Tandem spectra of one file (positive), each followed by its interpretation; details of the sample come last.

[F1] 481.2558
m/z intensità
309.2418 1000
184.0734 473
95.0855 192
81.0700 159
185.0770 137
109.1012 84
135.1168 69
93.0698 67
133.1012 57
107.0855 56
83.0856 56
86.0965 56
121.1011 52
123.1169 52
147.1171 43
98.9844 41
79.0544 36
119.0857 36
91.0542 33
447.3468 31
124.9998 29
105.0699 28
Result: Fragments with one fitting formula: 135.1168 C10H15+, 123.1169 C9H15+, 121.1011 C9H13+, 109.1012 C8H13+, 107.0855 C8H11+, 95.0855 C7H11+, 93.0698 C7H9+, 86.0965 C5H12N+, 83.0856 C6H11+, 81.0700 C6H9+. tR 573 s.

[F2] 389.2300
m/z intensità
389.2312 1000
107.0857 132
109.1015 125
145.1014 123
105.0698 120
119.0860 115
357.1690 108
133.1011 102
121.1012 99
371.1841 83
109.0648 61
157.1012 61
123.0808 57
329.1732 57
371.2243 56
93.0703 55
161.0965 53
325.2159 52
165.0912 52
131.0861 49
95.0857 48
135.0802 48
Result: Fragments with one fitting formula: 165.0912 C10H13O2+, 135.0802 C9H11O+, 131.0861 C10H11+, 123.0808 C8H11O+, 121.1012 C9H13+, 119.0860 C9H11+, 109.1015 C8H13+, 109.0648 C7H9O+, 107.0857 C8H11+, 105.0698 C8H9+, 95.0857 C7H11+, 93.0703 C7H9+. tR 577 s.

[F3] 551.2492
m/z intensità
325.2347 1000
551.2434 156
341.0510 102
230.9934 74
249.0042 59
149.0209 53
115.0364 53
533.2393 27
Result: Not annotated. tR 578 s.

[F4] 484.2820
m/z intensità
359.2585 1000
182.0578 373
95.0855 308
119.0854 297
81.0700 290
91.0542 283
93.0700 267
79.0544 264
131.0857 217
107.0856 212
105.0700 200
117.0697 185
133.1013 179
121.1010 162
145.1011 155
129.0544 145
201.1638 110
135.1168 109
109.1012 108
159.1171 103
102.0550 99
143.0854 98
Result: Fragments with one fitting formula: 159.1171 C12H15+, 143.0854 C11H11+, 135.1168 C10H15+, 131.0857 C10H11+, 129.0544 C6H9O3+, 121.1010 C9H13+, 119.0854 C9H11+, 117.0697 C9H9+, 109.1012 C8H13+, 107.0856 C8H11+, 105.0700 C8H9+, 102.0550 C4H8NO2+, 95.0855 C7H11+, 93.0700 C7H9+, 91.0542 C7H7+, 81.0700 C6H9+, 79.0544 C6H7+. Commonly read as 91.0542 (benzyl or tropylium), though other structures fit. tR 578 s.

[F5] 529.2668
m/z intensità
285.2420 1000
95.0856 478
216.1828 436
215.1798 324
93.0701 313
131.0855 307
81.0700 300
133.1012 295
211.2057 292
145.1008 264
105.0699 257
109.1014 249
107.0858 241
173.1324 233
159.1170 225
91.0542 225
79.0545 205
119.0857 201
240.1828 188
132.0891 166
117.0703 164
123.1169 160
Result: Fragments with one fitting formula: 173.1324 C13H17+, 159.1170 C12H15+, 131.0855 C10H11+, 123.1169 C9H15+, 119.0857 C9H11+, 117.0703 C9H9+, 109.1014 C8H13+, 107.0858 C8H11+, 105.0699 C8H9+, 95.0856 C7H11+, 93.0701 C7H9+, 91.0542 C7H7+, 81.0700 C6H9+, 79.0545 C6H7+. Commonly read as 91.0542 (benzyl or tropylium), though other structures fit. tR 579 s.

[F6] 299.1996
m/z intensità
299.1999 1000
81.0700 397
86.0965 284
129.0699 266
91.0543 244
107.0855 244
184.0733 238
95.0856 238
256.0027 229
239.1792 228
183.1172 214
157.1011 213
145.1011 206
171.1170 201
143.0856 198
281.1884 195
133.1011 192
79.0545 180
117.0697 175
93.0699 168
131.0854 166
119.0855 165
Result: Fragments with one fitting formula: 171.1170 C13H15+, 143.0856 C11H11+, 131.0854 C10H11+, 129.0699 C10H9+, 119.0855 C9H11+, 117.0697 C9H9+, 107.0855 C8H11+, 95.0856 C7H11+, 93.0699 C7H9+, 91.0543 C7H7+, 86.0965 C5H12N+, 81.0700 C6H9+, 79.0545 C6H7+. Commonly read as 91.0543 (benzyl or tropylium), though other structures fit. tR 580 s.

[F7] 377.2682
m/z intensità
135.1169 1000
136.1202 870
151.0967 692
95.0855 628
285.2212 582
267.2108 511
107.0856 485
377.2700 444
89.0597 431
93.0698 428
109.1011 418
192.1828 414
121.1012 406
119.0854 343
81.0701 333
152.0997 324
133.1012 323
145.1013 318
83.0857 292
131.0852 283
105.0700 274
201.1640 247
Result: Fragments with one fitting formula: 151.0967 C6H15O4+, 135.1169 C10H15+, 131.0852 C10H11+, 121.1012 C9H13+, 119.0854 C9H11+, 109.1011 C8H13+, 107.0856 C8H11+, 105.0700 C8H9+, 95.0855 C7H11+, 93.0698 C7H9+, 89.0597 C4H9O2+, 83.0857 C6H11+, 81.0701 C6H9+. Commonly read as 89.0597 (polyethylene glycol unit), though other structures fit. tR 582 s.

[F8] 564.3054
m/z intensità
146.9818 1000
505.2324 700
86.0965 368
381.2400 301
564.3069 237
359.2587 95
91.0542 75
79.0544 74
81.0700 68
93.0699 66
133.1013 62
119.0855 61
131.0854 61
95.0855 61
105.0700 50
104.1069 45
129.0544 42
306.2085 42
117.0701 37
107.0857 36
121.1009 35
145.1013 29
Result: Fragments with one fitting formula: 131.0854 C10H11+, 119.0855 C9H11+, 105.0700 C8H9+, 95.0855 C7H11+, 93.0699 C7H9+, 91.0542 C7H7+, 86.0965 C5H12N+, 81.0700 C6H9+, 79.0544 C6H7+. tR 582 s.

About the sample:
Source given for the study: environmental samples
Acquired on: Q Exactive
Material: seawater dissolved organic matter
Extract: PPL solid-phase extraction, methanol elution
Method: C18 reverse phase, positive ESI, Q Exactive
Latitude and longitude as deposited: 34.85 N, 121.60 W
Dataset: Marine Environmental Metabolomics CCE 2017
